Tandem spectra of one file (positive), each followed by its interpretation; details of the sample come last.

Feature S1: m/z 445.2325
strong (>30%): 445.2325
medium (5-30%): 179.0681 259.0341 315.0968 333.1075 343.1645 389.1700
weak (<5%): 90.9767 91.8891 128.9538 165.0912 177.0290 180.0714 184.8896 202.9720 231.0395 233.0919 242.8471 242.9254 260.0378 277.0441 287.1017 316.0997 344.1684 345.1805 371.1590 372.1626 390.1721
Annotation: Mass differences fit C4H8 to 389.1700. Main product ions: 389.1700 C16H31NaO7P+, 315.0968 C12H21NaO6P+, 259.0341 C8H13NaO6P+, 179.0681 C8H12NaO3+. Tentatively dibutyl 2-dibutoxyphosphorylbutanedioate, CCCCOC(=O)CC(C(=O)OCCCC)P(=O)(OCCCC)OCCCC (C20H39O7P, [M+Na]+). Elutes at 6.2 min.
Chance of each structure for C20H39O7P [M+Na]+: 53% dibutyl 2-dibutoxyphosphorylbutanedioate, CCCCOC(=O)CC(C(=O)OCCCC)P(=O)(OCCCC)OCCCC | 6% CC(C)COC(=O)CC(C(=O)OCC(C)C)P(=O)(OCC(C)C)OCC(C)C (in silico) | 41% not listed

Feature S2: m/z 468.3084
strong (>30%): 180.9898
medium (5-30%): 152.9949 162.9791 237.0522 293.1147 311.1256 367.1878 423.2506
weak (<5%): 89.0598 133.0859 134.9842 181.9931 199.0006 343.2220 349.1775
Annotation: Main product ions: 237.0522 C8H14O6P+, 180.9898 C4H6O6P+. C22H47NO7P+; most likely C22H43O7P as [M+NH4]+. No structure assigned. Elutes at 6.2 min.

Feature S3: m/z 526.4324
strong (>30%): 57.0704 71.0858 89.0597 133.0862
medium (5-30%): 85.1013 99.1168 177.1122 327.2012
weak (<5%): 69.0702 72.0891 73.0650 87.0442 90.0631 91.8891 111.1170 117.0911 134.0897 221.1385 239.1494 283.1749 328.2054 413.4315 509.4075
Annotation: Main product ions: 327.2012 C14H31O8+, 85.1013 C6H13+, 71.0858 C5H11+, 57.0704 C4H9+. Tentatively CCCCCCCCCCCCCOCCOCCOCCOCCOCCOCCOCCO or a related isomer (C27H56O8, [M+NH4]+). Class: Organooxygen compounds. Elutes at 6.2 min.
Chance of each structure for C27H56O8 [M+NH4]+: 69% CCCCCCCCCCCCCOCCOCCOCCOCCOCCOCCOCCO | 4% CC(C)CCCCCCCCCCOCCOCCOCCOCCOCCOCCOCCO | 27% not listed

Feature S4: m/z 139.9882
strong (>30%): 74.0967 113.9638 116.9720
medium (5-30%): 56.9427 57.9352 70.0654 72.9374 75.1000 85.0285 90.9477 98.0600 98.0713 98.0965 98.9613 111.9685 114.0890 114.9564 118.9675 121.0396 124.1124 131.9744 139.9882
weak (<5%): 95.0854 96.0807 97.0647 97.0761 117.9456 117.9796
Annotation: Reads as inorganic or metal-containing ion. A better scan would help confirm this. Elutes at 6.2 min.

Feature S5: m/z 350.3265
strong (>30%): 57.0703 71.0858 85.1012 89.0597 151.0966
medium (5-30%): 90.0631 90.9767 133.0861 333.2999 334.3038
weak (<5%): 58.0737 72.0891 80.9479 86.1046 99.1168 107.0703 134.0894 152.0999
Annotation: Mass differences fit NH3 to 333.2999. Main product ions: 151.0966 C6H15O4+, 71.0858 C5H11+, 57.0703 C4H9+. Tentatively 2-[2-(2-tridecoxyethoxy)ethoxy]ethanol, CCCCCCCCCCCCCOCCOCCOCCO or a related isomer (C19H40O4, [M+NH4]+). Class: Organooxygen compounds. Elutes at 6.2 min.
Chance of each structure for C19H40O4 [M+NH4]+: 59% 2-[2-(2-tridecoxyethoxy)ethoxy]ethanol, CCCCCCCCCCCCCOCCOCCOCCO | 7% 2-[2-[2-(11-methyldodecoxy)ethoxy]ethoxy]ethanol, CC(C)CCCCCCCCCCOCCOCCOCCO | 34% not listed

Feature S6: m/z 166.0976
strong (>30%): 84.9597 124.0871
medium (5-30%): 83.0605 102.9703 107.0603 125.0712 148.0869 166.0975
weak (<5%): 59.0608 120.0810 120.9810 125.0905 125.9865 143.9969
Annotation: Mass differences fit C2H2O to 124.0871. Main product ions: 148.0869 C8H10N3+, 125.0712 C6H9N2O+, 124.0871 C6H10N3+, 107.0603 C6H7N2+, 83.0605 C4H7N2+. C8H12N3O+; most likely C8H11N3O as [M+H]+. No structure assigned. Some main peaks are unassigned, so the spectrum may be mixed. Elutes at 6.2 min.

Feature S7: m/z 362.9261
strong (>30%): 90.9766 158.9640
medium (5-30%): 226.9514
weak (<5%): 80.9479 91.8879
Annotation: Reads as inorganic or metal-containing ion. Elutes at 6.2 min.

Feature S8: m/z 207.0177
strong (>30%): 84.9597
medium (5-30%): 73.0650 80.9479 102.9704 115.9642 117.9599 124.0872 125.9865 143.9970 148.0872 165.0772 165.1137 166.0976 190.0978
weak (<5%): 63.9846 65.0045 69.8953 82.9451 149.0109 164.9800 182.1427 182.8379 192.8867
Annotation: Reads as inorganic or metal-containing ion. Elutes at 6.2 min.

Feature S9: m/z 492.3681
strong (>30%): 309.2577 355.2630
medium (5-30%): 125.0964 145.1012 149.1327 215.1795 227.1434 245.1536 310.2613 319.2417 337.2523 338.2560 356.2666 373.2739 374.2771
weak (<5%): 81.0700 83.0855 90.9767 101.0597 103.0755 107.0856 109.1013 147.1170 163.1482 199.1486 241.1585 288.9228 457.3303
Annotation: C29H50NO5+; most likely C29H46O5 as [M+NH4]+. No structure assigned. Some main peaks are unassigned, so the spectrum may be mixed. Elutes at 6.3 min.

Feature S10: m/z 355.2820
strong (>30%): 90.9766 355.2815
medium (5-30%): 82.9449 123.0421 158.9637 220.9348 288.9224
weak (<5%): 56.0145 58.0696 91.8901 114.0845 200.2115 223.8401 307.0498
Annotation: Ion formula C19H40NaO4+; adduct and structure open. This ion alone may not settle the call. Elutes at 6.3 min.

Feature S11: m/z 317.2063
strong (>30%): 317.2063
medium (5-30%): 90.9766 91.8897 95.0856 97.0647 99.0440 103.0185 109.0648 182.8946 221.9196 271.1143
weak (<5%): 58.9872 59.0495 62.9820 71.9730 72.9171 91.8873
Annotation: Ion formula probably C15H29N2O5+. The call may need more than this one scan. Elutes at 6.3 min.

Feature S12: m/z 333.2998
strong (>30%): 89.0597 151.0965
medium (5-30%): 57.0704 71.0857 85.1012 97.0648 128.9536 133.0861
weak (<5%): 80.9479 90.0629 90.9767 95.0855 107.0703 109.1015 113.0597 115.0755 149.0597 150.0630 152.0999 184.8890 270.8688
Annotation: Tentatively 2-[2-(2-tridecoxyethoxy)ethoxy]ethanol, CCCCCCCCCCCCCOCCOCCOCCO or a related isomer (C19H40O4, [M+H]+). Class: Organooxygen compounds. Elutes at 6.3 min.
Chance of each structure for C19H40O4 [M+H]+: 69% 2-[2-(2-tridecoxyethoxy)ethoxy]ethanol, CCCCCCCCCCCCCOCCOCCOCCO | 31% not listed

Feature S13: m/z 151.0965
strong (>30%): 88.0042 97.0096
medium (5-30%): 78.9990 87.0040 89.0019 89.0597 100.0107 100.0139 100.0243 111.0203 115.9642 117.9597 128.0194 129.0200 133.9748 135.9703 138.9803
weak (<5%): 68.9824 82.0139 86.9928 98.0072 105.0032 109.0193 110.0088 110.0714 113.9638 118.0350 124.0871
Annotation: Ion formula probably C6H15O4+. Some main peaks are unassigned, so the spectrum may be mixed. Elutes at 6.3 min.

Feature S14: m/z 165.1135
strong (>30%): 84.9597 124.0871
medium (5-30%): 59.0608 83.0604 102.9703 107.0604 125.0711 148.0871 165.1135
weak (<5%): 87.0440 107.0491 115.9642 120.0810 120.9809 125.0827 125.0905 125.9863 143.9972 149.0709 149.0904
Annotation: Mass differences fit NH3 to 148.0871. Ion formula C8H13N4+; adduct and structure open. A better scan would help confirm this. Elutes at 6.4 min.

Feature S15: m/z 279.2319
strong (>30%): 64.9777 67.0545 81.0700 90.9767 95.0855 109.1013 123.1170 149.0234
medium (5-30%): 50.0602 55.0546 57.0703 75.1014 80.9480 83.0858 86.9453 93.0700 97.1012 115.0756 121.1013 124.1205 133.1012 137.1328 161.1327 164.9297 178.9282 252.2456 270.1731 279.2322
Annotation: Tentatively the lipid FA 18:2;O (C18H32O3, [M+H-H2O]+). Elutes at 6.4 min.

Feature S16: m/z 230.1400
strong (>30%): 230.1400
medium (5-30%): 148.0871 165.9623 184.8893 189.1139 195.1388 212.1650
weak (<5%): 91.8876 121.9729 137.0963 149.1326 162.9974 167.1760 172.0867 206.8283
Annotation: Ion formula probably C12H16N5+. The call may need more than this one scan. Elutes at 6.4 min.

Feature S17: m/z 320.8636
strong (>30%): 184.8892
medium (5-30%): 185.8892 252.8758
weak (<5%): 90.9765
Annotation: Reads as inorganic or metal-containing ion. Elutes at 6.4 min.

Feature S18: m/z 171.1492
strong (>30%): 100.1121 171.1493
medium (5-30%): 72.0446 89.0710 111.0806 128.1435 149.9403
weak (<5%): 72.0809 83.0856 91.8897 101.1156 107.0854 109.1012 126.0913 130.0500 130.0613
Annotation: Mass differences fit HNCO to 128.1435. C9H19N2O+; most likely C9H18N2O as [M+H]+. No structure assigned. Elutes at 6.4 min.
Chance of each structure for C9H18N2O [M+H]+: 21% 2-amino-N-cyclohexylpropanamide, CC(N)C(=O)NC1CCCCC1 | 79% not listed

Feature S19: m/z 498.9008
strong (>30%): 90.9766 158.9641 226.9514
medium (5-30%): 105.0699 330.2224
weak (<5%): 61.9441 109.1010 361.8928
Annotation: Likely salt cluster ion: C7H3O10F6Na6+. Elutes at 6.4 min.

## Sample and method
Source: Homo sapiens
Mass spectrometer: Q Exactive
Material: stool
Method: positive mode, Q Exactive
Clinical group: schizophrenia
Project: Schizophrenia and aging study
